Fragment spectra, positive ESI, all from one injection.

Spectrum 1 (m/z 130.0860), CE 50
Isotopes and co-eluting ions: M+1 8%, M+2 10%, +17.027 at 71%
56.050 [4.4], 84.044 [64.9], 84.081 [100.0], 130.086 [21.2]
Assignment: Tentatively Pipecolic acid, O=C(O)C1CCCCN1 (C6H11NO2, [M+H]+). Likely class: Carboxylic acids and derivatives. RT 7.6 min.
Chance of each structure for C6H11NO2 [M+H]+: Pipecolic acid, O=C(O)C1CCCCN1 70% | not listed 30%
Annotated peaks: m/z 56.050 C3H6N+ | m/z 84.044 C4H6NO+ | m/z 84.081 C5H10N+ | m/z 130.086 precursor

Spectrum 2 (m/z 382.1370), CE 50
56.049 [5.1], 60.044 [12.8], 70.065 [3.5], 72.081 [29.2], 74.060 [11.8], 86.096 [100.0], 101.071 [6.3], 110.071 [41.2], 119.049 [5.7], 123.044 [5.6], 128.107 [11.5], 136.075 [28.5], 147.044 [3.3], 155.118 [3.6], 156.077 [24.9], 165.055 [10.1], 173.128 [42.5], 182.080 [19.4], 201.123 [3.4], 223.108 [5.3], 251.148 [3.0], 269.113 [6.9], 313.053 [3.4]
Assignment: Tentatively Pro-Val-Glu, CC(C)C(NC(=O)C1CCCN1)C(=O)NC(CCC(=O)O)C(=O)O or a related isomer (C15H25N3O6, [M+K]+). This ion alone may not settle the call. The spectrum may be mixed. RT 7.6 min.
Annotated peaks: m/z 56.049 C3H6N+ | m/z 60.044 C2H6NO+ | m/z 72.081 C4H10N+ | m/z 74.060 C3H8NO+ | m/z 86.096 C5H12N+ | m/z 101.071 C4H9N2O+ | m/z 110.071 C5H8N3+ | m/z 119.049 C8H7O+ | m/z 123.044 C7H7O2+ | m/z 128.107 C7H14NO+ | m/z 136.075 C8H10NO+ | m/z 156.077 C6H10N3O2+ | m/z 165.055 C9H9O3+ | m/z 173.128 C8H17N2O2+ | m/z 182.080 C9H12NO3+ | m/z 269.113 C12H17N2O5+

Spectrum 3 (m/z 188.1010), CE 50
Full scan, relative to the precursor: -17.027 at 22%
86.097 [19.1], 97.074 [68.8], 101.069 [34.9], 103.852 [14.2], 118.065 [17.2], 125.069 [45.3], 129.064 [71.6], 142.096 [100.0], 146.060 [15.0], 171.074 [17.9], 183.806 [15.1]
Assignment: Precursor loses NH3 to 171.074, CH2O2 to 142.096. No formula scored well. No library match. RT 7.6 min.

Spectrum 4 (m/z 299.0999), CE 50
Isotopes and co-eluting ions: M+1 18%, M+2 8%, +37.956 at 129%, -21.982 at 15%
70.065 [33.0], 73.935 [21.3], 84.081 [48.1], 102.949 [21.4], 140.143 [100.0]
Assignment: Tentatively Isoleucylglutamate, CCC(C)C(N)C(=O)NC(CCC(=O)O)C(=O)O or a related isomer (C11H20N2O5, [M+K]+). Likely class: Carboxylic acids and derivatives. This ion alone may not settle the call. RT 7.6 min.
Annotated peaks: m/z 70.065 C4H8N+ | m/z 84.081 C5H10N+ | m/z 140.143 C9H18N+

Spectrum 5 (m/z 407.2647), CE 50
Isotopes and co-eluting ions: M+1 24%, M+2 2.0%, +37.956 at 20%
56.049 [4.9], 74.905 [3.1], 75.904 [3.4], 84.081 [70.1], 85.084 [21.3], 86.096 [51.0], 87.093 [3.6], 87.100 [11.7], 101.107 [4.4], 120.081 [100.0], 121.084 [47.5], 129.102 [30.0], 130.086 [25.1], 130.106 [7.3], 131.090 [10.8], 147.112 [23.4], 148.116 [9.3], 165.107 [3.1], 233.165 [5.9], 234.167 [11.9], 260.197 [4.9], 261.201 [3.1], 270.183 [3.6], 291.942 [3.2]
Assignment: Tentatively phenylalanylleucyllysine, CC(C)CC(NC(=O)C(N)Cc1ccccc1)C(=O)NC(CCCCN)C(=O)O or a related isomer (C21H34N4O4, [M+H]+). Likely class: Polypeptides. RT 7.6 min.
Chance of each structure for C21H34N4O4 [M+H]+: phenylalanylleucyllysine, CC(C)CC(NC(=O)C(N)Cc1ccccc1)C(=O)NC(CCCCN)C(=O)O 65% | FIK, CCC(C)C(NC(=O)C(N)Cc1ccccc1)C(=O)NC(CCCCN)C(=O)O 4% | not listed 31%
Annotated peaks: m/z 56.049 C3H6N+ | m/z 84.081 C5H10N+ | m/z 86.096 C5H12N+ | m/z 101.107 C5H13N2+ | m/z 120.081 C8H10N+ | m/z 129.102 C6H13N2O+ | m/z 130.086 C6H12NO2+ | m/z 147.112 C6H15N2O2+ | m/z 233.165 C14H21N2O+ | m/z 260.197 C12H26N3O3+

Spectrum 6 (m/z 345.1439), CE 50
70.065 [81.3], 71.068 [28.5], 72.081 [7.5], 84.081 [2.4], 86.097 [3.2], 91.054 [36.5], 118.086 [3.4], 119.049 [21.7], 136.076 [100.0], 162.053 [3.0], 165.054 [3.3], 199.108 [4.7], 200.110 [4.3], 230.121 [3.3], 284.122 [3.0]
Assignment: Likely Tyr-Tyr, NC(Cc1ccc(O)cc1)C(=O)NC(Cc1ccc(O)cc1)C(=O)O or a close isomer (C18H20N2O5, [M+H]+). Likely class: Carboxylic acids and derivatives. The spectrum may be mixed. RT 7.6 min.
Chance of each structure for C18H20N2O5 [M+H]+: Tyr-Tyr, NC(Cc1ccc(O)cc1)C(=O)NC(Cc1ccc(O)cc1)C(=O)O 82% | not listed 18%
Annotated peaks: m/z 70.065 C4H8N+ | m/z 72.081 C4H10N+ | m/z 91.054 C7H7+ | m/z 119.049 C8H7O+ | m/z 136.076 C8H10NO+ | m/z 199.108 C9H15N2O3+

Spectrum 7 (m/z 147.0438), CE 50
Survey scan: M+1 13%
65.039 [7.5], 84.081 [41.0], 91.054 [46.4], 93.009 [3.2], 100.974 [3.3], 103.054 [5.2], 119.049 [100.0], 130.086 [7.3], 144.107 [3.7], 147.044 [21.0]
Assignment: Precursor loses CO to 119.049. Fragments with one fitting formula: 103.054 C8H7+, 91.054 C7H7+, 84.081 C5H10N+, 65.039 C5H5+. Often a marker: 91.054 (benzyl or tropylium), 84.081 (lysine or pipecolate immonium); isomers are possible. No formula scored well. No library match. RT 7.6 min.

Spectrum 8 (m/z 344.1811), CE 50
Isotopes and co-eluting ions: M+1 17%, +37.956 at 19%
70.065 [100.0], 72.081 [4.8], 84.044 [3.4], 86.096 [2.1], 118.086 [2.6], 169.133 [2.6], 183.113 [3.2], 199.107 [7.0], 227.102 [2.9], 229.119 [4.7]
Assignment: Tentatively Pro-Glu-Val, CC(C)C(NC(=O)C(CCC(=O)O)NC(=O)C1CCCN1)C(=O)O or a related isomer (C15H25N3O6, [M+H]+). Likely class: Carboxylic acids and derivatives. RT 7.7 min.
Chance of each structure for C15H25N3O6 [M+H]+: Pro-Glu-Val, CC(C)C(NC(=O)C(CCC(=O)O)NC(=O)C1CCCN1)C(=O)O 60% | not listed 40%
Annotated peaks: m/z 70.065 C4H8N+ | m/z 72.081 C4H10N+ | m/z 199.107 C9H15N2O3+ | m/z 229.119 C10H17N2O4+

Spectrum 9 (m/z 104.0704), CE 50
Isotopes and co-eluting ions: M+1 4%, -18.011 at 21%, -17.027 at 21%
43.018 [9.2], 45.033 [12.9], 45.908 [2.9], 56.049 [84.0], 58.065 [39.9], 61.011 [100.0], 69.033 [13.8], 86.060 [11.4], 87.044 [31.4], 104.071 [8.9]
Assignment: C4H10NO2+; most likely C4H9NO2 as [M+H]+. No structure assigned. RT 7.7 min.
Chance of each structure for C4H9NO2 [M+H]+: (3-aminooxetan-3-yl)methanol, NC1(CO)COC1 11% | not listed 89%
Annotated peaks: m/z 43.018 C2H3O+ | m/z 45.033 C2H5O+ | m/z 56.049 C3H6N+ | m/z 58.065 C3H8N+ | m/z 69.033 C4H5O+ | m/z 86.060 C4H8NO+ | m/z 87.044 C4H7O2+ | m/z 104.071 precursor

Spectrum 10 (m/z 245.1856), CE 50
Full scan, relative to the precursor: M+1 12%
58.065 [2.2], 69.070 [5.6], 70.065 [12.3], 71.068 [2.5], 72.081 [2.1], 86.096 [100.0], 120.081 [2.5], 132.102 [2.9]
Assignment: Tentatively H-Leu-Ile-OH, CCC(C)C(NC(=O)C(N)CC(C)C)C(=O)O or a related isomer (C12H24N2O3, [M+H]+). Likely class: Carboxylic acids and derivatives. RT 7.7 min.
Annotated peaks: m/z 69.070 C5H9+ | m/z 70.065 C4H8N+ | m/z 86.096 C5H12N+

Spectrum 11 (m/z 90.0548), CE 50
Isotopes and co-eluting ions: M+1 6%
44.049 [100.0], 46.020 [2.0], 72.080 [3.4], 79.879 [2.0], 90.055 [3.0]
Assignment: C3H8NO2+; most likely C3H7NO2 as [M+H]+. No structure assigned. RT 7.7 min.
Chance of each structure for C3H7NO2 [M+H]+: Sarcosine, CNCC(=O)O 37% | not listed 63%
Annotated peaks: m/z 44.049 C2H6N+ | m/z 90.055 precursor

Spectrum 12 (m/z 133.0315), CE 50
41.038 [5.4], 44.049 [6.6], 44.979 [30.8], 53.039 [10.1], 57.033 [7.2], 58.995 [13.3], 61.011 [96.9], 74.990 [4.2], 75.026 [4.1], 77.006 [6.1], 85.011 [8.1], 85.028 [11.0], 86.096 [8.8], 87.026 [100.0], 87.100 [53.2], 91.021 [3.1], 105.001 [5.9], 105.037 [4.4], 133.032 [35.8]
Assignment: C5H9O2S+; most likely C5H8O2S as [M+H]+. No structure assigned. The spectrum may be mixed. RT 7.7 min.
Chance of each structure for C5H8O2S [M+H]+: 3-methylsulfanyloxolan-2-one, CSC1CCOC1=O 19% | not listed 81%
Annotated peaks: m/z 41.038 C3H5+ | m/z 44.979 CHS+ | m/z 53.039 C4H5+ | m/z 57.033 C3H5O+ | m/z 58.995 C2H3S+ | m/z 61.011 C2H5S+ | m/z 74.990 C2H3OS+ | m/z 75.026 C3H7S+ | m/z 77.006 C2H5OS+ | m/z 85.011 C4H5S+ | m/z 85.028 C4H5O2+ | m/z 87.026 C4H7S+ | m/z 105.001 C3H5O2S+ | m/z 105.037 C4H9OS+ | m/z 133.032 precursor

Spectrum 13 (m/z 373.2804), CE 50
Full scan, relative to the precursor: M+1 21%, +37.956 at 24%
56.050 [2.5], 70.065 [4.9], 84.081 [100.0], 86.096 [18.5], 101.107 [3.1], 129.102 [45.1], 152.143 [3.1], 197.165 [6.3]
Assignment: Tentatively Leu-Lys-Leu, CC(C)CC(N)C(=O)NC(CCCCN)C(=O)NC(CC(C)C)C(=O)O or a related isomer (C18H36N4O4, [M+H]+). Likely class: Polypeptides. RT 7.7 min.
Annotated peaks: m/z 70.065 C4H8N+ | m/z 84.081 C5H10N+ | m/z 86.096 C5H12N+ | m/z 129.102 C6H13N2O+ | m/z 197.165 C11H21N2O+

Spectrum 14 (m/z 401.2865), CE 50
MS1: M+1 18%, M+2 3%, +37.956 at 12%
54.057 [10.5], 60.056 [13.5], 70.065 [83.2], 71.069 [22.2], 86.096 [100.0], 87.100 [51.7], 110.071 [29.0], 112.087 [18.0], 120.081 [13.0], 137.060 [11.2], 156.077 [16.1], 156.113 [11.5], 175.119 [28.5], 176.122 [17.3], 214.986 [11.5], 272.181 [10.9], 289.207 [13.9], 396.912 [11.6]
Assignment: Tentatively leucylisoleucylarginine, CCC(C)C(NC(=O)C(N)CC(C)C)C(=O)NC(CCCN=C(N)N)C(=O)O or a related isomer (C18H36N6O4, [M+H]+). Likely class: Polypeptides. RT 7.7 min.
Annotated peaks: m/z 70.065 C4H8N+ | m/z 86.096 C5H12N+ | m/z 110.071 C5H8N3+ | m/z 112.087 C5H10N3+ | m/z 120.081 C8H10N+ | m/z 137.060 C8H9O2+ | m/z 156.077 C6H10N3O2+ | m/z 156.113 C7H14N3O+ | m/z 175.119 C6H15N4O2+

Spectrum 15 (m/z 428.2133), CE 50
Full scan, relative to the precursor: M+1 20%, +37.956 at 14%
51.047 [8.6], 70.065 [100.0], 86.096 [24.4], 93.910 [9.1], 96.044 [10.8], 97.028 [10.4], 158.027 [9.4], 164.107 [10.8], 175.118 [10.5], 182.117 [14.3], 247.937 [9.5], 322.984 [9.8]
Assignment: Fragments with one fitting formula: 164.107 C10H14NO+, 97.028 C5H5O2+, 96.044 C5H6NO+, 86.096 C5H12N+, 70.065 C4H8N+. Often a marker: 86.096 (leucine or isoleucine immonium), 70.065 (proline immonium); isomers are possible. Tentative formulas, best first: C17H34NO11+ (score 0.11, explains 61%). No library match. RT 7.7 min.

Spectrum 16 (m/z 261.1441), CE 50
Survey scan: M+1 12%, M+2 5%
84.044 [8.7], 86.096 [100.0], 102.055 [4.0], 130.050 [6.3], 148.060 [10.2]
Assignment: Likely Leu-Glu, CC(C)CC(N)C(=O)NC(CCC(=O)O)C(=O)O or a close isomer (C11H20N2O5, [M+H]+). Likely class: Carboxylic acids and derivatives. RT 7.7 min.
Chance of each structure for C11H20N2O5 [M+H]+: Leu-Glu, CC(C)CC(N)C(=O)NC(CCC(=O)O)C(=O)O 88% | not listed 12%
Annotated peaks: m/z 84.044 C4H6NO+ | m/z 86.096 C5H12N+ | m/z 130.050 C5H8NO3+ | m/z 148.060 C5H10NO4+

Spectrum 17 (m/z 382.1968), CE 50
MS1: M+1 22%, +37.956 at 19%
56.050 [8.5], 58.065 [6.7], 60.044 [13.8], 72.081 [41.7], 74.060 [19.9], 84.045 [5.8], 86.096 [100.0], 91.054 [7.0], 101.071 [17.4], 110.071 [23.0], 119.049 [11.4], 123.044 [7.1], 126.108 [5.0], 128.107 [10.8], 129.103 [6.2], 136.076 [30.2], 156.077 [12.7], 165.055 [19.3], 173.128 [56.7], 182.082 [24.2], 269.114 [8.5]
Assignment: Tentatively Ile-Ser-Tyr, CCC(C)C(N)C(=O)NC(CO)C(=O)NC(Cc1ccc(O)cc1)C(=O)O or a related isomer (C18H27N3O6, [M+H]+). Likely class: Polypeptides. RT 7.7 min.
Chance of each structure for C18H27N3O6 [M+H]+: Leu-Ser-Tyr, CC(C)CC(N)C(=O)NC(CO)C(=O)NC(Cc1ccc(O)cc1)C(=O)O 24% | Ile-Ser-Tyr, CCC(C)C(N)C(=O)NC(CO)C(=O)NC(Cc1ccc(O)cc1)C(=O)O 15% | not listed 61%
Annotated peaks: m/z 56.050 C3H6N+ | m/z 58.065 C3H8N+ | m/z 60.044 C2H6NO+ | m/z 72.081 C4H10N+ | m/z 74.060 C3H8NO+ | m/z 84.045 C4H6NO+ | m/z 86.096 C5H12N+ | m/z 91.054 C7H7+ | m/z 101.071 C4H9N2O+ | m/z 110.071 C5H8N3+ | m/z 119.049 C8H7O+ | m/z 123.044 C7H7O2+ | m/z 128.107 C7H14NO+ | m/z 129.103 C6H13N2O+ | m/z 136.076 C8H10NO+ | m/z 156.077 C6H10N3O2+ | m/z 165.055 C9H9O3+ | m/z 173.128 C8H17N2O2+ | m/z 182.082 C9H12NO3+ | m/z 269.114 C12H17N2O5+

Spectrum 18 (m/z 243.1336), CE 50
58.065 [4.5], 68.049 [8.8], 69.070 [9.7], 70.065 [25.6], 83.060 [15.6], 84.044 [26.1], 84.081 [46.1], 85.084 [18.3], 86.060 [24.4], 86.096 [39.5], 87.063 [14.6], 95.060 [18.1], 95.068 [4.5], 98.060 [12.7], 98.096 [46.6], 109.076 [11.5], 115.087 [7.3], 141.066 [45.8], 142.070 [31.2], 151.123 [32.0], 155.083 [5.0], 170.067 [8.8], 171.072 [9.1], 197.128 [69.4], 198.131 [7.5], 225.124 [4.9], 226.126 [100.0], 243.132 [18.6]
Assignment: C11H19N2O4+; most likely C11H18N2O4 as [M+H]+. No structure assigned. Likely class: Carboxylic acids and derivatives. The spectrum may be mixed. RT 7.7 min.
Annotated peaks: m/z 58.065 C3H8N+ | m/z 68.049 C4H6N+ | m/z 69.070 C5H9+ | m/z 70.065 C4H8N+ | m/z 83.060 C4H7N2+ | m/z 84.044 C4H6NO+ | m/z 84.081 C5H10N+ | m/z 86.060 C4H8NO+ | m/z 86.096 C5H12N+ | m/z 95.060 C5H7N2+ | m/z 98.060 C5H8NO+ | m/z 98.096 C6H12N+ | m/z 109.076 C6H9N2+ | m/z 115.087 C5H11N2O+ | m/z 141.066 C6H9N2O2+ | m/z 151.123 C9H15N2+ | m/z 197.128 C10H17N2O2+ | m/z 225.124 C11H17N2O3+ | m/z 243.132 precursor

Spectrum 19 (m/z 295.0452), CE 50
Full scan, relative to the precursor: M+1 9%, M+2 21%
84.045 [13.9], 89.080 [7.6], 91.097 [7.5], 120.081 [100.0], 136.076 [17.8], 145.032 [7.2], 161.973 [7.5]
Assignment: Fragments with one fitting formula: 84.045 C4H6NO+. Tentative formulas, best first: C11H11ClF3N2O2+ (score 0.09, explains 71%). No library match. RT 7.7 min.

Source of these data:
Sample origin: Escherichia coli
Instrument: Thermo Orbitrap Exploris 240
Sample metadata: dose: 4x MIC; material: culture supernatant; strain: clinical isolate; time: 0 h
Project: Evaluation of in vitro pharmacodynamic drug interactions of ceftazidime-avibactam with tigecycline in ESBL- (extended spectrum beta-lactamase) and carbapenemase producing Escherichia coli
